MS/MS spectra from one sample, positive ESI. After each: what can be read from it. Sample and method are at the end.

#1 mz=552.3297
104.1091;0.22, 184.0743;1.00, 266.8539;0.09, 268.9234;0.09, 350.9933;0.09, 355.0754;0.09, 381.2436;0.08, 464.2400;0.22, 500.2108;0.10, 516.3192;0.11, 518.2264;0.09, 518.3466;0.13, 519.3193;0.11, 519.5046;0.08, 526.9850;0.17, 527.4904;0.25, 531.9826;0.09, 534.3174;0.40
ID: Composition C26H51NO9P+; not identified further. A better scan would help confirm this. RT = 7.0 min

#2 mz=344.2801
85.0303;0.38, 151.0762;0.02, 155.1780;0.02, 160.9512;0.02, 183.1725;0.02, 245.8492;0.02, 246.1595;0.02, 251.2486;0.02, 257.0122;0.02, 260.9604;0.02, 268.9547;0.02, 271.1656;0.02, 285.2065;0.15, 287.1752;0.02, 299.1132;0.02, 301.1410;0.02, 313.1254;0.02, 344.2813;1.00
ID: Composition C19H38NO4+; not identified further. RT = 7.0 min

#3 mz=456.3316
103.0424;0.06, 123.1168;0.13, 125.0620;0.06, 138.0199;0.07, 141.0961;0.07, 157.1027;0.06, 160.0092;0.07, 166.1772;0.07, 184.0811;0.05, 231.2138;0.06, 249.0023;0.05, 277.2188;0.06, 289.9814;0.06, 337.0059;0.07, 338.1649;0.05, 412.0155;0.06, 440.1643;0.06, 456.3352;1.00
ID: Ion formula probably C25H46NO6+. A better scan would help confirm this. RT = 7.0 min

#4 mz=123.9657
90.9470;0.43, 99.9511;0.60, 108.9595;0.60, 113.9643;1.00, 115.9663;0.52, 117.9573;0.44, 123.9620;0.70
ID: Reads as inorganic or metal-containing ion. RT = 7.0 min

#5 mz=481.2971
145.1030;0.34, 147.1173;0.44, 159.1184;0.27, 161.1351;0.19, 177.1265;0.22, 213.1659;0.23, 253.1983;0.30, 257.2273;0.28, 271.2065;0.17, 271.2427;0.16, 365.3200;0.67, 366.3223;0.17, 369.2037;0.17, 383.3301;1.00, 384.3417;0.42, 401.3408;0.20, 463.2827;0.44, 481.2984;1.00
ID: Ion formula probably C27H45O5S+. A better scan would help confirm this. RT = 7.1 min

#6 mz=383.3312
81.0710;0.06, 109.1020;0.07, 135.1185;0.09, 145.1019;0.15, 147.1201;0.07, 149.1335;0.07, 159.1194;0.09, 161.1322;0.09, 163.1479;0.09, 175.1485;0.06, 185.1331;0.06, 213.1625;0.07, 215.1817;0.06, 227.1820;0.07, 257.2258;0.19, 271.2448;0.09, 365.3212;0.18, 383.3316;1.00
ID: Composition C27H43O+; not identified further. May be an in-source fragment. RT = 7.1 min

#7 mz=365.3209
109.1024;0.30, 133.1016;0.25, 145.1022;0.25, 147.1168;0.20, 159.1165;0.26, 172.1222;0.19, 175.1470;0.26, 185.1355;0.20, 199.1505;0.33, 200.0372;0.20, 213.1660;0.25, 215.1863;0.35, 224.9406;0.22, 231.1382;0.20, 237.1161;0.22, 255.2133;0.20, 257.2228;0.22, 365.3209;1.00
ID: Ion formula probably C27H41+. May be an in-source fragment. Some main peaks are unassigned, so the spectrum may be mixed. RT = 7.1 min

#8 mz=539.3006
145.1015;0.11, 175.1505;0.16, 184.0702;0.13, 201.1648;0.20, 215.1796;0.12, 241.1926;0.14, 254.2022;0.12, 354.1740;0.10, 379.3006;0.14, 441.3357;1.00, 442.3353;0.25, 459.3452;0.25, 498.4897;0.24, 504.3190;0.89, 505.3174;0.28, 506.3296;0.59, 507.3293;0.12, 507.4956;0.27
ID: Composition C27H48NaO7S+; not identified further. A better scan would help confirm this. RT = 7.1 min

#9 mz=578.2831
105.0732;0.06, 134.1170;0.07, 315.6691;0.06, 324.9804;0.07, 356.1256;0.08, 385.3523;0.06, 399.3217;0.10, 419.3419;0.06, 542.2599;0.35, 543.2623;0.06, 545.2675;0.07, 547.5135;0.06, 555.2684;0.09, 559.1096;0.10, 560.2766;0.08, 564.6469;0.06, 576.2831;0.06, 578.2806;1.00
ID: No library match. No formula scored well. Mass differences fit H2O to 560.2766. RT = 7.1 min

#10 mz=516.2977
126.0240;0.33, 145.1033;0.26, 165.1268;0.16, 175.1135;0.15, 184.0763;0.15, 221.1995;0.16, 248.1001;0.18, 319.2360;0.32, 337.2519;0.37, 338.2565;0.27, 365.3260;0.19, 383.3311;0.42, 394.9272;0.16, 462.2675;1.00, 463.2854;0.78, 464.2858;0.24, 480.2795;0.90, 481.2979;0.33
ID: Composition C26H46NO7S+; not identified further. A better scan would help confirm this. RT = 7.1 min

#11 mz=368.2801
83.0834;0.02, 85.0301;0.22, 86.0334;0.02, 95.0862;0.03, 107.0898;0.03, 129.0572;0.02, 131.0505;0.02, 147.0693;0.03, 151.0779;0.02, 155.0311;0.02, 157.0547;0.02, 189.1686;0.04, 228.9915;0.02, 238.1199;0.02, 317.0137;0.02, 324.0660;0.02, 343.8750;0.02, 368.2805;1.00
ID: Ion formula probably C21H38NO4+. RT = 7.1 min

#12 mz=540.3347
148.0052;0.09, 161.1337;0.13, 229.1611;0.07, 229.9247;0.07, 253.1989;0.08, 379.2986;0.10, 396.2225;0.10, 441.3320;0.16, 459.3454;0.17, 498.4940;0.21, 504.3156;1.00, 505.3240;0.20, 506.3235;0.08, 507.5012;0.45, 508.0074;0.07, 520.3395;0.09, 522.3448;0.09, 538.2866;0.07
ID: Ion formula probably C29H50NO6S+. Class: Steroids and steroid derivatives. RT = 7.1 min.
Annotated peaks: 161.1337 C12H17+ | 229.1611 C16H21O+ | 253.1989 C16H29S+ | 396.2225 C21H34NO4S+ | 504.3156 C29H46NO4S+ (2 H2O lost) | 505.3240 C29H47NO4S+•
Ranked candidates for C29H49NO6S [M+H]+: CC(CCC(=O)N1CCCC1CS(=O)(=O)O)C1CCC2C3CCC4CC(O)CCC4(C)C3CC(O)C12C, p=0.05 | CC(CCC(=O)N1CCCC(S(=O)(=O)O)C1)C1CCC2C3CCC4CC(O)CCC4(C)C3CC(O)C12C, p=0.05 | other, p=0.90

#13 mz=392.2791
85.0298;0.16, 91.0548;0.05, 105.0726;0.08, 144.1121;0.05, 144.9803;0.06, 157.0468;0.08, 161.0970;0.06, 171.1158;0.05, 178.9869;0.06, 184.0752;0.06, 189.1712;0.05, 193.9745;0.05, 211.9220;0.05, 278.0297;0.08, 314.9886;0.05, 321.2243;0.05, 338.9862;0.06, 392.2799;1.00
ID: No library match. No formula scored well. Fragments with one fitting formula: 91.0548 C7H7+, 85.0298 C4H5O2+. RT = 7.2 min

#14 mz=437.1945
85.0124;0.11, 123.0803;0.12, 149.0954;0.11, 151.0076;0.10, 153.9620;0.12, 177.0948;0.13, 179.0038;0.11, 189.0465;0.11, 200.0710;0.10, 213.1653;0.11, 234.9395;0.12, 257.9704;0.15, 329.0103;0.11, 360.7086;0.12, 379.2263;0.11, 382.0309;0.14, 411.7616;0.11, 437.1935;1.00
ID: Ion formula probably C24H30NaO6+. This ion alone may not settle the call. RT = 7.2 min

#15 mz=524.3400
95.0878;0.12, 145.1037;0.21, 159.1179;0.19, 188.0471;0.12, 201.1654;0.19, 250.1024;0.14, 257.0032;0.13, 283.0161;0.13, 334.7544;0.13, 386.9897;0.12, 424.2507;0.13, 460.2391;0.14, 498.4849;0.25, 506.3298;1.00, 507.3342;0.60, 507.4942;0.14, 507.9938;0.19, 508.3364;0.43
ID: Ion formula probably C29H50NO5S+. A better scan would help confirm this. RT = 7.2 min

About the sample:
Source: Mus musculus
Mass spectrometer: maXis 4G
Preparation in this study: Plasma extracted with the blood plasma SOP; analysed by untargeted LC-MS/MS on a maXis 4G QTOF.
Sample metadata: group: germ-free mouse
Dataset: Nobel twin study blood plasma
